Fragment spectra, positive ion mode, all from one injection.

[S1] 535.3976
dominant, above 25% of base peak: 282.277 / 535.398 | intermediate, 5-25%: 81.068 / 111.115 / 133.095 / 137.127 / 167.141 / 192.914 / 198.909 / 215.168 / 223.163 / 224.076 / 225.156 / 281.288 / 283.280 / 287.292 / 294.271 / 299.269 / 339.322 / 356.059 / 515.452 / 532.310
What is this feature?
Unknown. RT 9.0 min.

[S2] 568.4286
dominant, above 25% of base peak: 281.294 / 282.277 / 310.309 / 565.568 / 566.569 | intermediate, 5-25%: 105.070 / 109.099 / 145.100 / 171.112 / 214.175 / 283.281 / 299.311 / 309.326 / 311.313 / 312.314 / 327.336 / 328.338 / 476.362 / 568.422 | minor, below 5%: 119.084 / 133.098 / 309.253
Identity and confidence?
Small ions: 145.100 C11H13+, 105.070 C8H9+. RT 9.3 min.

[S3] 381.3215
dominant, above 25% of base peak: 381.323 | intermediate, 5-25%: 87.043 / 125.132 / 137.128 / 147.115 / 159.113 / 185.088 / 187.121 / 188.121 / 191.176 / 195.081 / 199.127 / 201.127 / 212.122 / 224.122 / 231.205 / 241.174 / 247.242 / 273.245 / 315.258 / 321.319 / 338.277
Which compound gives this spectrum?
Small ions: 125.132 C9H17+. RT 9.3 min.

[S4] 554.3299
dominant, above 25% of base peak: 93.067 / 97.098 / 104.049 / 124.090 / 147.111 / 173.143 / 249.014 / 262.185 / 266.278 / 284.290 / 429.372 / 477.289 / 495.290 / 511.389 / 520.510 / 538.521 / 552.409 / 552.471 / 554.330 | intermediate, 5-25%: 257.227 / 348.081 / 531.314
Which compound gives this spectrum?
Small ions: 104.049 C7H6N+. RT 9.7 min.

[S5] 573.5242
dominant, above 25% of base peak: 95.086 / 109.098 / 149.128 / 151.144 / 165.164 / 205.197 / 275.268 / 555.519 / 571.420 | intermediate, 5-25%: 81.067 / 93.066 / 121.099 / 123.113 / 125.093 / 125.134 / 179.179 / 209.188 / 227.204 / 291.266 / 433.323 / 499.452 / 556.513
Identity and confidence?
Small ions: 165.164 C12H21+, 95.086 C7H11+. RT 10.3 min.

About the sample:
Organism or sample type: Homo sapiens
Acquired on: maXis impact HD
Study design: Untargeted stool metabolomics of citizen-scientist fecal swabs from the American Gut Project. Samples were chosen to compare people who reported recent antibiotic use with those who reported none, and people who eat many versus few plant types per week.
Extract: 90% ethanol-water
Method: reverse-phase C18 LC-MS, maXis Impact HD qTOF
Material: stool (fecal swab)
Study: American Gut Phase 1 - Metabolomics
